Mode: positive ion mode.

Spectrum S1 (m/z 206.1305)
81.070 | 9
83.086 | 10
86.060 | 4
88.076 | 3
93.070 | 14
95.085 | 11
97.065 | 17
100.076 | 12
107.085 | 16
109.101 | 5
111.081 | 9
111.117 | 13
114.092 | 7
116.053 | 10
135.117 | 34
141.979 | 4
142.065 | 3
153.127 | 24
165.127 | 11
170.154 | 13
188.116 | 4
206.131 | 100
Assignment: Fragment formulas: 107.085 C8H11+, 97.065 C6H9O+, 93.070 C7H9+. Tentative composition C10H21ClNO+. Eluted at 514 s.

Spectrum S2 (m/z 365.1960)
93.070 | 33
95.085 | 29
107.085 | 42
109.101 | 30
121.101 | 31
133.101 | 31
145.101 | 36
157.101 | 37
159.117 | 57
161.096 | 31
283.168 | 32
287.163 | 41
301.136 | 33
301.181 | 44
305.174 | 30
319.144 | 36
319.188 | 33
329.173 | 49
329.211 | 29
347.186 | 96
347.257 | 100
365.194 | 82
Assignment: Fragment formulas: 347.186 C20H27O5+, 159.117 C12H15+, 157.101 C12H13+, 107.085 C8H11+. C20H29O6+; most likely C20H28O6 as [M+H]+. No structure assigned. Eluted at 516 s.
Candidates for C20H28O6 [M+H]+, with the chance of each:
  CC12CCCC3(C)C1C(CC1(CO1)C31CCC3(COC(O)C3)O1)OC2=O 4%
  CC12CCCC34COC(C)(CC(OC1=O)C23)C41CCC2(COC(O)C2)O1 4%
  CC1CC2OC(=O)C3(C)C(=O)CCC(C)(C23)C12CCC1(COC(O)C1)O2 4%
  not listed 88%

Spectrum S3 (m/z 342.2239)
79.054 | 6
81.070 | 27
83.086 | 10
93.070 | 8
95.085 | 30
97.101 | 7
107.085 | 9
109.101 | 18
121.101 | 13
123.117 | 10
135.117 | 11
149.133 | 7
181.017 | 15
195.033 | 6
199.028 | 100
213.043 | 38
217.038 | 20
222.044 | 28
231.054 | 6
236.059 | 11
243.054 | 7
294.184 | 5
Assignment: Low-mass fragments fit 135.117 C10H15+, 123.117 C9H15+, 121.101 C9H13+, 109.101 C8H13+, 107.085 C8H11+, 95.085 C7H11+, 83.086 C6H11+, 81.070 C6H9+. Eluted at 516 s.

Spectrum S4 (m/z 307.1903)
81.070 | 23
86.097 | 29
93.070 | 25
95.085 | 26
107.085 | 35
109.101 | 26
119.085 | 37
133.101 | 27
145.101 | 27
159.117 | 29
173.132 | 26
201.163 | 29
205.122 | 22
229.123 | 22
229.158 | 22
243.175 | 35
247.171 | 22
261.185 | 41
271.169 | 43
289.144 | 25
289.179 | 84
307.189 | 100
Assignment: Precursor loses H2O to 289.179, 2 H2O to 271.169, CH2O2 to 261.185, CH2O2 + H2O to 243.175. Low-mass fragments fit 173.132 C13H17+, 159.117 C12H15+, 145.101 C11H13+, 133.101 C10H13+, 119.085 C9H11+, 107.085 C8H11+, 95.085 C7H11+, 86.097 C5H12N+. Eluted at 517 s.

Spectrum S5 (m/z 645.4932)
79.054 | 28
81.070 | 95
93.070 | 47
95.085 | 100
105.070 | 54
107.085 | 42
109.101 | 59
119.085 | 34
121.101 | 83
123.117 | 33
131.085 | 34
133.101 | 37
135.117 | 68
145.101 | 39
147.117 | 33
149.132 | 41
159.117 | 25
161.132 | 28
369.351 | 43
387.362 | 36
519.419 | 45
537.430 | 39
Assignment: Tentative composition C36H69O9+. Another ion of the same compound would help confirm this. Eluted at 517 s.

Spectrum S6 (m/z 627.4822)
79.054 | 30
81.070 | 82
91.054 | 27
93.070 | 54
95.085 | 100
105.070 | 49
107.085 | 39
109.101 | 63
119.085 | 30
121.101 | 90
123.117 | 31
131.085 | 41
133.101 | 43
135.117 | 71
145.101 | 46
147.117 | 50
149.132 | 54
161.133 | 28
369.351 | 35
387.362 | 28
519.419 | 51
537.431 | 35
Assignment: Fragment formulas: 135.117 C10H15+, 121.101 C9H13+, 95.085 C7H11+, 81.070 C6H9+. C36H67O8+; most likely C36H66O8 as [M+H]+. No structure assigned. Eluted at 518 s.

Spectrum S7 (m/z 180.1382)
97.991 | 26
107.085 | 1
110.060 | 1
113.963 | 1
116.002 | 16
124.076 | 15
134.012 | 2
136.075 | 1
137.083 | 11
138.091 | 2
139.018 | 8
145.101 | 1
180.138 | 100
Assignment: Assigned ions: 138.091 C8H12NO+, 124.076 C7H10NO+. Ion formula C11H18NO+; adduct and structure open. Eluted at 519 s.

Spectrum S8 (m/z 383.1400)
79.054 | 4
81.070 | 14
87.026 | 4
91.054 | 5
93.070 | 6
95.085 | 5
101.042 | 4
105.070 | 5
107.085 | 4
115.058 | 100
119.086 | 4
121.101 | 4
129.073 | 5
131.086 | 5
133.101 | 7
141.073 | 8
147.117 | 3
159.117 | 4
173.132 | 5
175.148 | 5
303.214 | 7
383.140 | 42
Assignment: Low-mass fragments fit 173.132 C13H17+, 133.101 C10H13+, 95.085 C7H11+, 93.070 C7H9+, 91.054 C7H7+, 81.070 C6H9+. Eluted at 529 s.

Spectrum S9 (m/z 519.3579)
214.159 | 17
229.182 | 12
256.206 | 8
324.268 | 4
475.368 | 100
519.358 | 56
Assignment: Assigned ions: 475.368 C32H47N2O+, 324.268 C23H34N+, 256.206 C18H26N+, 214.159 C15H20N+. C33H47N2O3+; most likely C33H46N2O3 as [M+H]+. No structure assigned. Eluted at 529 s.

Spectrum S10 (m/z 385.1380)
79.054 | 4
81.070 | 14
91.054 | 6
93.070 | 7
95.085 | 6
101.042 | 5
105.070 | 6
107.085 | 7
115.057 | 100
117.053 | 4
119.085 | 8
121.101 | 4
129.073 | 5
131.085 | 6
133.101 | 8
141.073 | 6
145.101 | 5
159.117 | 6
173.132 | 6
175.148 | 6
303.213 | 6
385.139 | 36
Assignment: Low-mass fragments fit 159.117 C12H15+, 133.101 C10H13+, 119.085 C9H11+, 107.085 C8H11+, 105.070 C8H9+, 95.085 C7H11+, 93.070 C7H9+, 81.070 C6H9+. Eluted at 533 s.

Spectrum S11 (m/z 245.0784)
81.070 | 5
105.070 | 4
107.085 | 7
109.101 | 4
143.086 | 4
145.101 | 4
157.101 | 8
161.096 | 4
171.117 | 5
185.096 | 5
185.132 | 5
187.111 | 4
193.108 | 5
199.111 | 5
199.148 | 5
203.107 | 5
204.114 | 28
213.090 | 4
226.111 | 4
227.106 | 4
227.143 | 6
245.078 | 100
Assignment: Tentative composition C12H14NaO4+. This spectrum alone may not be enough to confirm it. Eluted at 535 s.

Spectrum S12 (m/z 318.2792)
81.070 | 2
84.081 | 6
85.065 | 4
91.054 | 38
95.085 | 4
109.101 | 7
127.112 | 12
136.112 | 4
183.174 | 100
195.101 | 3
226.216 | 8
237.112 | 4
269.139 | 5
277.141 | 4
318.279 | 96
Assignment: Peaks explained: 226.216 C14H28NO+, 183.174 C12H23O+, 127.112 C8H15O+, 109.101 C8H13+, 91.054 C7H7+, 84.081 C5H10N+. C21H36NO+; most likely C21H36NO as [M]+. No structure assigned. Class: Benzene and substituted derivatives. Eluted at 539 s.
Candidates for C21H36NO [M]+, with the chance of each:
  CCCCCCCC(=O)CCCC[N+](C)(C)Cc1ccccc1 (in silico) 19%
  not listed 81%

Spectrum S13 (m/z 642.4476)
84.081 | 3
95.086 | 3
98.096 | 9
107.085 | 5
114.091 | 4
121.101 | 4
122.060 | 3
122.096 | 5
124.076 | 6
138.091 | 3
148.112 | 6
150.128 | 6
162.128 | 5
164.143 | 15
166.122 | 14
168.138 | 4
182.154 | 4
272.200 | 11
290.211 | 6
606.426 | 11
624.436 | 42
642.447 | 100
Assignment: Peaks explained: 624.436 C37H58N3O5+, 606.426 C37H56N3O4+, 272.200 C18H26NO+, 166.122 C10H16NO+, 164.143 C11H18N+, 98.096 C6H12N+. Tentative composition C37H60N3O6+. Eluted at 542 s.

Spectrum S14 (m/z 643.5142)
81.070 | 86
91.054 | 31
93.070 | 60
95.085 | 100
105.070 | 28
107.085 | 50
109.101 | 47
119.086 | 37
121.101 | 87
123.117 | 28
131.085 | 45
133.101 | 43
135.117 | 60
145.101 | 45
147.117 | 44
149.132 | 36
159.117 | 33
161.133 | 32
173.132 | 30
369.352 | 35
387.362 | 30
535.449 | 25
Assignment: Tentative formulas, best first: C37H71O8+ (92% of fragment height). Top candidate: [M+H]+ of C37H70O8. Under C37H71O8+: assigned ions: 121.101 C9H13+, 95.085 C7H11+. Eluted at 548 s.

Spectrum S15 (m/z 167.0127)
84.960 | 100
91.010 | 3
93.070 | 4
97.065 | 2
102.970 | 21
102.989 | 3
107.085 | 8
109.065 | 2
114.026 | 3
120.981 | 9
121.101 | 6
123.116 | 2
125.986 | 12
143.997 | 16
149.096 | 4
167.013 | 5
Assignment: Likely inorganic or metal-containing ion. Eluted at 549 s.

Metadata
Source given for the study: environmental samples
Mass spectrometer: Q Exactive
Preparation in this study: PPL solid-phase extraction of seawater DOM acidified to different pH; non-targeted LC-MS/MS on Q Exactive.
Extract: PPL solid-phase extraction at pH 5
Setting: coastal pier, seawater
Treatment: sample pH 5 before extraction
Material: seawater dissolved organic matter
Dataset: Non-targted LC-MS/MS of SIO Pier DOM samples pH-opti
Tags: DOM, non-targted metabolomics, San Diego, Ocean
